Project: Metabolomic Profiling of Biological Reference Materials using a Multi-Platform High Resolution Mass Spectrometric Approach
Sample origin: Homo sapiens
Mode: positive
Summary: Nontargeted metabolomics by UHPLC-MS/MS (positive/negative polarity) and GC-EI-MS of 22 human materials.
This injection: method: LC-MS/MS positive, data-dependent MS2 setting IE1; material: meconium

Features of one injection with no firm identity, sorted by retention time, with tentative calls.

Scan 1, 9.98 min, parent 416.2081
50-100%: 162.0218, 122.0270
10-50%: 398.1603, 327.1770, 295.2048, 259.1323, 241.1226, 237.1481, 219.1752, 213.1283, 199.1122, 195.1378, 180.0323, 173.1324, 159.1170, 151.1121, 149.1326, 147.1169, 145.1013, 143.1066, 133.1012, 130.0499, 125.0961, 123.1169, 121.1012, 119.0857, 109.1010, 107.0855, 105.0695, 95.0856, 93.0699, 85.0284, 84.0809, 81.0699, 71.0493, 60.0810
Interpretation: Precursor loses C8H13NO5 to 213.1283. By mass alone: 173.1324 C13H17+, 159.1170 C12H15+, 151.1121 C10H15O+, 149.1326 C11H17+, 147.1169 C11H15+, 145.1013 C11H13+, 143.1066 C8H15O2+, 133.1012 C10H13+, 130.0499 C5H8NO3+, 125.0961 C8H13O+, 123.1169 C9H15+, 121.1012 C9H13+, 119.0857 C9H11+, 109.1010 C8H13+, 107.0855 C8H11+, 105.0695 C8H9+, 95.0856 C7H11+, 93.0699 C7H9+, 85.0284 C4H5O2+, 84.0809 C5H10N+, 81.0699 C6H9+, 71.0493 C4H7O+, 60.0810 C3H10N+.

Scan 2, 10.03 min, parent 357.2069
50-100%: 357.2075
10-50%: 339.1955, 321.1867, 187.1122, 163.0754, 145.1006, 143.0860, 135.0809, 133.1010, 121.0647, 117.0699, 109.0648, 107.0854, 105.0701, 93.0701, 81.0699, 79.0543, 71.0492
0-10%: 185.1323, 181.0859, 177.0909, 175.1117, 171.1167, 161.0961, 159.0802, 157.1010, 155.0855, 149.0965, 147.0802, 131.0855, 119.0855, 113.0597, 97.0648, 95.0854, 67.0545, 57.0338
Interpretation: Ion formula probably C22H29O4+.
Peak assignments: m/z 57.0338 C3H5O+ | m/z 67.0545 C5H7+ | m/z 71.0492 C4H7O+ | m/z 79.0543 C6H7+ | m/z 81.0699 C6H9+ | m/z 93.0701 C7H9+ | m/z 95.0854 C7H11+ | m/z 97.0648 C6H9O+ | m/z 105.0701 C8H9+ | m/z 107.0854 C8H11+ | m/z 109.0648 C7H9O+ | m/z 113.0597 C6H9O2+ | m/z 117.0699 C9H9+ | m/z 119.0855 C9H11+ | m/z 121.0647 C8H9O+ | m/z 131.0855 C10H11+ | m/z 133.1010 C10H13+ | m/z 135.0809 C9H11O+ | m/z 143.0860 C11H11+ | m/z 145.1006 C11H13+ | m/z 147.0802 C10H11O+ | m/z 149.0965 C10H13O+ | m/z 155.0855 C12H11+ | m/z 157.1010 C12H13+ | m/z 159.0802 C11H11O+ | m/z 161.0961 C11H13O+ | m/z 163.0754 C10H11O2+ | m/z 171.1167 C13H15+ | m/z 175.1117 C12H15O+ | m/z 177.0909 C11H13O2+ | m/z 181.0859 C10H13O3+ | m/z 185.1323 C14H17+ | m/z 187.1122 C13H15O+ | m/z 339.1955 C22H27O3+ (loss of H2O) | m/z 357.2075 C22H29O4+ precursor

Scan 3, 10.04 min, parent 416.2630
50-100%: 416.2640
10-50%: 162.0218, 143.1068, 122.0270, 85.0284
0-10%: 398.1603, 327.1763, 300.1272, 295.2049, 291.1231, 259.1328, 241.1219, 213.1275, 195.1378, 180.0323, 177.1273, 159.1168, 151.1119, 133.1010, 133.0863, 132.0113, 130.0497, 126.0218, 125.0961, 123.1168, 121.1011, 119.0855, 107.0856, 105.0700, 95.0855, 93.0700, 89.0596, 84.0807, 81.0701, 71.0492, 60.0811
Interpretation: By mass alone: 159.1168 C12H15+, 151.1119 C10H15O+, 143.1068 C8H15O2+, 133.1010 C10H13+, 133.0863 C6H13O3+, 130.0497 C5H8NO3+, 125.0961 C8H13O+, 123.1168 C9H15+, 121.1011 C9H13+, 119.0855 C9H11+, 107.0856 C8H11+, 105.0700 C8H9+, 95.0855 C7H11+, 93.0700 C7H9+, 89.0596 C4H9O2+, 85.0284 C4H5O2+, 84.0807 C5H10N+, 81.0701 C6H9+, 71.0492 C4H7O+, 60.0811 C3H10N+.

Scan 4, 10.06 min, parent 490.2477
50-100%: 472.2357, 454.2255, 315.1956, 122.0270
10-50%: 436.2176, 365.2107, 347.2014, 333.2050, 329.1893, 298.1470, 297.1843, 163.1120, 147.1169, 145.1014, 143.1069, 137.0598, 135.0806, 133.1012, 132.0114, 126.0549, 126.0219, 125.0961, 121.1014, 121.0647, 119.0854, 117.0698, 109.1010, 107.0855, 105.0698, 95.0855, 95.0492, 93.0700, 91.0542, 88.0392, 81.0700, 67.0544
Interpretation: Precursor loses 3 H2O to 436.2176. By mass alone: 163.1120 C11H15O+, 147.1169 C11H15+, 145.1014 C11H13+, 143.1069 C8H15O2+, 137.0598 C8H9O2+, 135.0806 C9H11O+, 133.1012 C10H13+, 126.0549 C6H8NO2+, 125.0961 C8H13O+, 121.1014 C9H13+, 121.0647 C8H9O+, 119.0854 C9H11+, 117.0698 C9H9+, 109.1010 C8H13+, 107.0855 C8H11+, 105.0698 C8H9+, 95.0855 C7H11+, 95.0492 C6H7O+, 93.0700 C7H9+, 91.0542 C7H7+, 88.0392 C3H6NO2+, 81.0700 C6H9+, 67.0544 C5H7+.

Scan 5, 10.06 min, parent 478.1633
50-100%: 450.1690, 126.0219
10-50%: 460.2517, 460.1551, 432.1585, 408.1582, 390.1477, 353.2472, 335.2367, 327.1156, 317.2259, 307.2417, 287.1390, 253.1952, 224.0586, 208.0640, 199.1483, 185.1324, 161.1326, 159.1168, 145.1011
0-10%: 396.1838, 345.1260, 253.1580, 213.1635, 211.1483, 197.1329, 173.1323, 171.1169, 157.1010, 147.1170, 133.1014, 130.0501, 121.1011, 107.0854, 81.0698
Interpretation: Precursor loses CO to 450.1690, CH2O2 to 432.1585. By mass alone: 173.1323 C13H17+, 171.1169 C13H15+, 161.1326 C12H17+, 159.1168 C12H15+, 157.1010 C12H13+, 147.1170 C11H15+, 145.1011 C11H13+, 133.1014 C10H13+, 130.0501 C5H8NO3+, 121.1011 C9H13+, 107.0854 C8H11+, 81.0698 C6H9+.

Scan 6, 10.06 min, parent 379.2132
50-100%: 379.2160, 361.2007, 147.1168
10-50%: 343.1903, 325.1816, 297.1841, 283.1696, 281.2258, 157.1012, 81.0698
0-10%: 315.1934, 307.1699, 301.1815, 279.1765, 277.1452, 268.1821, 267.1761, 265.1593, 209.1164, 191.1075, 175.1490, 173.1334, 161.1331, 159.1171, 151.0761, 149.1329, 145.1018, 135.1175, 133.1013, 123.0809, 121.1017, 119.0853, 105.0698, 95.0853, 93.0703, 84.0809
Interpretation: Precursor loses 3 H2O to 325.1816. By mass alone: 159.1171 C12H15+, 157.1012 C12H13+, 147.1168 C11H15+, 133.1013 C10H13+, 121.1017 C9H13+, 119.0853 C9H11+, 105.0698 C8H9+, 95.0853 C7H11+, 93.0703 C7H9+, 84.0809 C5H10N+, 81.0698 C6H9+.

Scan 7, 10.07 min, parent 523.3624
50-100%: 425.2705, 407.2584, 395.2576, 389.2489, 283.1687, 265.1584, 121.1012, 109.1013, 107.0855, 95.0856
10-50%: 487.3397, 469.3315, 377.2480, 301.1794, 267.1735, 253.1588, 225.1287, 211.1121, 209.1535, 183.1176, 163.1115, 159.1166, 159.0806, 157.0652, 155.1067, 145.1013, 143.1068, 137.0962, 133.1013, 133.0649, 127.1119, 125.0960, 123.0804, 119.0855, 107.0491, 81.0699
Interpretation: Ion formula probably C30H51O7+.
Peak assignments: m/z 81.0699 C6H9+ | m/z 95.0856 C7H11+ | m/z 107.0491 C7H7O+ | m/z 107.0855 C8H11+ | m/z 109.1013 C8H13+ | m/z 119.0855 C9H11+ | m/z 121.1012 C9H13+ | m/z 123.0804 C8H11O+ | m/z 125.0960 C8H13O+ | m/z 127.1119 C8H15O+ | m/z 133.0649 C9H9O+ | m/z 133.1013 C10H13+ | m/z 137.0962 C9H13O+ | m/z 143.1068 C8H15O2+ | m/z 145.1013 C11H13+ | m/z 155.1067 C9H15O2+ | m/z 157.0652 C11H9O+ | m/z 159.0806 C11H11O+ | m/z 159.1166 C12H15+ | m/z 163.1115 C11H15O+ | m/z 183.1176 C14H15+ | m/z 209.1535 C13H21O2+ | m/z 211.1121 C15H15O+ | m/z 253.1588 C18H21O+ | m/z 265.1584 C19H21O+ | m/z 267.1735 C19H23O+ | m/z 283.1687 C19H23O2+ | m/z 407.2584 C27H35O3+ | m/z 469.3315 C30H45O4+ (loss of 3 H2O)

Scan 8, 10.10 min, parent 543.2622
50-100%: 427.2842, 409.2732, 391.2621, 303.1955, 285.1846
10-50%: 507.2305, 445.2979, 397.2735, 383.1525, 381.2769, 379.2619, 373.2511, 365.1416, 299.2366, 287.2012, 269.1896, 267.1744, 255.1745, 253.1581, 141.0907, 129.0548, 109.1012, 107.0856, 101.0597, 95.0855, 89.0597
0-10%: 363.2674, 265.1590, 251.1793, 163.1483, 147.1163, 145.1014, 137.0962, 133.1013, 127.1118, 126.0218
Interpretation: Ion formula probably C27H43O9S+.
Peak assignments: m/z 89.0597 C4H9O2+ | m/z 95.0855 C7H11+ | m/z 101.0597 C5H9O2+ | m/z 107.0856 C8H11+ | m/z 109.1012 C8H13+ | m/z 127.1118 C8H15O+ | m/z 129.0548 C6H9O3+ | m/z 133.1013 C10H13+ | m/z 137.0962 C9H13O+ | m/z 141.0907 C8H13O2+ | m/z 145.1014 C11H13+ | m/z 147.1163 C11H15+ | m/z 163.1483 C12H19+ | m/z 251.1793 C19H23+ | m/z 253.1581 C18H21O+ | m/z 255.1745 C18H23O+ | m/z 265.1590 C19H21O+ | m/z 267.1744 C19H23O+ | m/z 269.1896 C19H25O+ | m/z 285.1846 C19H25O2+ | m/z 287.2012 C19H27O2+ | m/z 299.2366 C21H31O+ | m/z 303.1955 C19H27O3+ | m/z 363.2674 C26H35O+ | m/z 365.1416 C19H25O5S+ | m/z 379.2619 C26H35O2+ | m/z 383.1525 C19H27O6S+ | m/z 397.2735 C26H37O3+

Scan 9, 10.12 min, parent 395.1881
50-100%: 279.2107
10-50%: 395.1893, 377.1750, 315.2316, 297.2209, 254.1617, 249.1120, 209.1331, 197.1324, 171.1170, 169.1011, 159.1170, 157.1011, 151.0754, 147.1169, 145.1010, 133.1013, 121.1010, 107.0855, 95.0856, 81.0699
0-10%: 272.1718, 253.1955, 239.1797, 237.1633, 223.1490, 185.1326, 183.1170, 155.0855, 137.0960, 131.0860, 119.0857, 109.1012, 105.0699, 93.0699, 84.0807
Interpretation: Ion formula probably C21H31O5S+.
Peak assignments: m/z 81.0699 C6H9+ | m/z 93.0699 C7H9+ | m/z 95.0856 C7H11+ | m/z 105.0699 C8H9+ | m/z 107.0855 C8H11+ | m/z 109.1012 C8H13+ | m/z 119.0857 C9H11+ | m/z 121.1010 C9H13+ | m/z 131.0860 C10H11+ | m/z 133.1013 C10H13+ | m/z 137.0960 C9H13O+ | m/z 145.1010 C11H13+ | m/z 147.1169 C11H15+ | m/z 151.0754 C9H11O2+ | m/z 155.0855 C12H11+ | m/z 157.1011 C12H13+ | m/z 159.1170 C12H15+ | m/z 169.1011 C13H13+ | m/z 171.1170 C13H15+ | m/z 183.1170 C14H15+ | m/z 185.1326 C14H17+ | m/z 197.1324 C15H17+ | m/z 209.1331 C16H17+ | m/z 223.1490 C17H19+ | m/z 237.1633 C18H21+ | m/z 239.1797 C18H23+ | m/z 249.1120 C14H17O4+ | m/z 253.1955 C19H25+ | m/z 297.2209 C21H29O+ (loss of H2O4S) | m/z 315.2316 C21H31O2+ (loss of SO3) | m/z 395.1893 C21H31O5S+ precursor

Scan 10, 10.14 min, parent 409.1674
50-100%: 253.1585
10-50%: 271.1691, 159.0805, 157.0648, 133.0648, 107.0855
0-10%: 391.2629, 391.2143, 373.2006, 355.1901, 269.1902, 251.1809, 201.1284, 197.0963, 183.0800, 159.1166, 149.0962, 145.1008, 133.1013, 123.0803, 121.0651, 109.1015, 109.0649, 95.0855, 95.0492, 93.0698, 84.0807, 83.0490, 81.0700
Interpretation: By mass alone: 107.0855 C8H11+, 93.0698 C7H9+, 81.0700 C6H9+. Candidate ion formulas, none certain: C21H29O6S+ (81% of fragment height).

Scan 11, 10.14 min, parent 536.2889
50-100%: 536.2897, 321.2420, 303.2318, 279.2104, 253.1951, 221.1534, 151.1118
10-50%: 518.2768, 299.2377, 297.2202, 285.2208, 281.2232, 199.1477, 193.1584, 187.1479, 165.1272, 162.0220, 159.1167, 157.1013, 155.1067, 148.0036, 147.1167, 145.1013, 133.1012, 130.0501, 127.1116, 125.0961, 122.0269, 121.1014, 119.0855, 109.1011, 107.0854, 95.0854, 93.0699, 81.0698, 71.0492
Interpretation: Ion formula probably C25H46NO9S+. Another ion of the same compound would help confirm this.
Peak assignments: m/z 71.0492 C4H7O+ | m/z 81.0698 C6H9+ | m/z 93.0699 C7H9+ | m/z 95.0854 C7H11+ | m/z 107.0854 C8H11+ | m/z 109.1011 C8H13+ | m/z 119.0855 C9H11+ | m/z 121.1014 C9H13+ | m/z 122.0269 C3H8NO2S+ | m/z 125.0961 C8H13O+ | m/z 127.1116 C8H15O+ | m/z 130.0501 C5H8NO3+ | m/z 133.1012 C10H13+ | m/z 145.1013 C11H13+ | m/z 147.1167 C11H15+ | m/z 151.1118 C10H15O+ | m/z 155.1067 C9H15O2+ | m/z 157.1013 C12H13+ | m/z 159.1167 C12H15+ | m/z 162.0220 C5H8NO3S+ | m/z 165.1272 C11H17O+ | m/z 187.1479 C14H19+ | m/z 193.1584 C13H21O+ | m/z 199.1477 C15H19+ | m/z 221.1534 C14H21O2+ | m/z 253.1951 C19H25+ | m/z 279.2104 C21H27+ | m/z 285.2208 C20H29O+ | m/z 303.2318 C20H31O2+ | m/z 321.2420 C20H33O3+ | m/z 518.2768 C25H44NO8S+ (loss of H2O) | m/z 536.2897 C25H46NO9S+ precursor

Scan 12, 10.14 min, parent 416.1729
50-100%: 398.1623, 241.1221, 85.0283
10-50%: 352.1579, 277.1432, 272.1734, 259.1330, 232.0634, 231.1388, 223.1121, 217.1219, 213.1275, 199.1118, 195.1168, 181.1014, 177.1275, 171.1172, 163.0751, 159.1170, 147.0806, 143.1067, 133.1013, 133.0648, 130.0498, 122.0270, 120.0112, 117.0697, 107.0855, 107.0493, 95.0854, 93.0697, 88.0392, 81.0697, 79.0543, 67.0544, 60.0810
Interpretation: Ion C19H30NO7S+, likely [M+H]+ of C19H29NO7S; structure open.
Peak assignments: m/z 60.0810 C3H10N+ | m/z 67.0544 C5H7+ | m/z 79.0543 C6H7+ | m/z 81.0697 C6H9+ | m/z 85.0283 C4H5O2+ | m/z 88.0392 C3H6NO2+ | m/z 93.0697 C7H9+ | m/z 95.0854 C7H11+ | m/z 107.0493 C7H7O+ | m/z 107.0855 C8H11+ | m/z 117.0697 C9H9+ | m/z 120.0112 C3H6NO2S+ | m/z 122.0270 C3H8NO2S+ | m/z 130.0498 C5H8NO3+ | m/z 133.0648 C9H9O+ | m/z 133.1013 C10H13+ | m/z 143.1067 C8H15O2+ | m/z 147.0806 C10H11O+ | m/z 159.1170 C12H15+ | m/z 163.0751 C10H11O2+ | m/z 171.1172 C13H15+ | m/z 177.1275 C12H17O+ | m/z 181.1014 C14H13+ | m/z 195.1168 C15H15+ | m/z 199.1118 C14H15O+ | m/z 213.1275 C15H17O+ | m/z 217.1219 C14H17O2+ | m/z 223.1121 C16H15O+ | m/z 231.1388 C15H19O2+ | m/z 232.0634 C9H14NO4S+ | m/z 241.1221 C16H17O2+ | m/z 259.1330 C16H19O3+ | m/z 277.1432 C16H21O4+ | m/z 352.1579 C18H26NO4S+ (loss of CH2O2 + H2O) | m/z 398.1623 C19H28NO6S+ (loss of H2O)
Ranked candidates for C19H29NO7S [M+H]+: 16-carboxy-17,18,19,20-tetranor-leukotriene E3, NC(CSC(C=CC=CC=CCCCC(=O)O)C(O)CCCC(=O)O)C(=O)O 0.43 | other 0.57

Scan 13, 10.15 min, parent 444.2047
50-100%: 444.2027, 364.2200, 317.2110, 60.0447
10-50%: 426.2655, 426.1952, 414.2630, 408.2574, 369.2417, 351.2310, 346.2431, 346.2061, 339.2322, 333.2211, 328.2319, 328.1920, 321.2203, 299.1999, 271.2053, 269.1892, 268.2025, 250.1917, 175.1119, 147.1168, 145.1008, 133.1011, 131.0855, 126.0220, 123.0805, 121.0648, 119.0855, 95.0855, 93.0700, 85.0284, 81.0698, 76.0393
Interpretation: Precursor loses H2O to 426.1952. By mass alone: 147.1168 C11H15+, 145.1008 C11H13+, 133.1011 C10H13+, 131.0855 C10H11+, 123.0805 C8H11O+, 121.0648 C8H9O+, 119.0855 C9H11+, 95.0855 C7H11+, 93.0700 C7H9+, 85.0284 C4H5O2+, 81.0698 C6H9+, 76.0393 C2H6NO2+, 60.0447 C2H6NO+.

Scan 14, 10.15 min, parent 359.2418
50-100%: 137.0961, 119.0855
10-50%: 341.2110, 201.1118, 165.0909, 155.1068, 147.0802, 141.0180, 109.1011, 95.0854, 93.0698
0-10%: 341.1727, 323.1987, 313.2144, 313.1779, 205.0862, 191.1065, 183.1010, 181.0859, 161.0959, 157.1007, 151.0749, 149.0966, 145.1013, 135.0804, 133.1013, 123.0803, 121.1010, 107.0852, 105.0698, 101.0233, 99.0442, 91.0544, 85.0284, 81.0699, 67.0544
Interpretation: Candidate ion formulas, none certain: C19H35O6+ (88% of fragment height). The first would be C19H34O6 as [M+H]+. If C19H35O6+: main product ions: 201.1118 C10H17O4+, 191.1065 C12H15O2+, 183.1010 C10H15O3+, 181.0859 C10H13O3+, 165.0909 C10H13O2+, 161.0959 C11H13O+, 157.1007 C12H13+, 155.1068 C9H15O2+, 151.0749 C9H11O2+, 149.0966 C10H13O+, 147.0802 C10H11O+, 145.1013 C11H13+, 141.0180 C6H5O4+, 137.0961 C9H13O+, 135.0804 C9H11O+, 133.1013 C10H13+, 123.0803 C8H11O+, 121.1010 C9H13+, 119.0855 C9H11+, 109.1011 C8H13+, 107.0852 C8H11+, 105.0698 C8H9+, 101.0233 C4H5O3+, 99.0442 C5H7O2+, 95.0854 C7H11+, 93.0698 C7H9+, 91.0544 C7H7+, 85.0284 C4H5O2+, 81.0699 C6H9+, 67.0544 C5H7+.

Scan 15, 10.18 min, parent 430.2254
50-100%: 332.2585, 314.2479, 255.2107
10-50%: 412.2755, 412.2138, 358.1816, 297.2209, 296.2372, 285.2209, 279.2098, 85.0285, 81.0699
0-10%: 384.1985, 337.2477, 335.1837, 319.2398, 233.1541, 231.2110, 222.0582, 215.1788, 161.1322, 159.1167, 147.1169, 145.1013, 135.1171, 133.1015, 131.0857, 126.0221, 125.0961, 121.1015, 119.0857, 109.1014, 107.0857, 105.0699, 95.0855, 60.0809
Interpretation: Ion formula probably C21H36NO6S+.
Peak assignments: m/z 60.0809 C3H10N+ | m/z 81.0699 C6H9+ | m/z 85.0285 C4H5O2+ | m/z 95.0855 C7H11+ | m/z 105.0699 C8H9+ | m/z 107.0857 C8H11+ | m/z 109.1014 C8H13+ | m/z 119.0857 C9H11+ | m/z 121.1015 C9H13+ | m/z 125.0961 C8H13O+ | m/z 126.0221 C2H8NO3S+ | m/z 131.0857 C10H11+ | m/z 133.1015 C10H13+ | m/z 135.1171 C10H15+ | m/z 145.1013 C11H13+ | m/z 147.1169 C11H15+ | m/z 159.1167 C12H15+ | m/z 161.1322 C12H17+ | m/z 215.1788 C16H23+ | m/z 222.0582 C11H12NO2S+ | m/z 231.2110 C17H27+ | m/z 233.1541 C15H21O2+ | m/z 255.2107 C19H27+ | m/z 285.2209 C20H29O+ | m/z 332.2585 C21H34NO2+ (loss of H2O4S) | m/z 358.1816 C18H30O5S+• | m/z 412.2138 C21H34NO5S+ (loss of H2O)

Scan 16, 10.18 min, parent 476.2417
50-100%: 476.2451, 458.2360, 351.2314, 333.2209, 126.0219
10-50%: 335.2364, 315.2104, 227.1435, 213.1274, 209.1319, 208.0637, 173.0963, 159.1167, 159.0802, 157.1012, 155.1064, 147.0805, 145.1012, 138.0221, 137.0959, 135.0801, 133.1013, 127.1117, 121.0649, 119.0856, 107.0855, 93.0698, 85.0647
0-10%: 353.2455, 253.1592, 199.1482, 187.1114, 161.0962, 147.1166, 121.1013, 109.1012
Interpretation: By mass alone: 159.1167 C12H15+, 157.1012 C12H13+, 155.1064 C9H15O2+, 147.1166 C11H15+, 145.1012 C11H13+, 137.0959 C9H13O+, 135.0801 C9H11O+, 133.1013 C10H13+, 127.1117 C8H15O+, 121.1013 C9H13+, 121.0649 C8H9O+, 119.0856 C9H11+, 109.1012 C8H13+, 107.0855 C8H11+, 93.0698 C7H9+, 85.0647 C5H9O+. Candidate ion formulas, none certain: C21H38N3O7S+ (92% of fragment height).
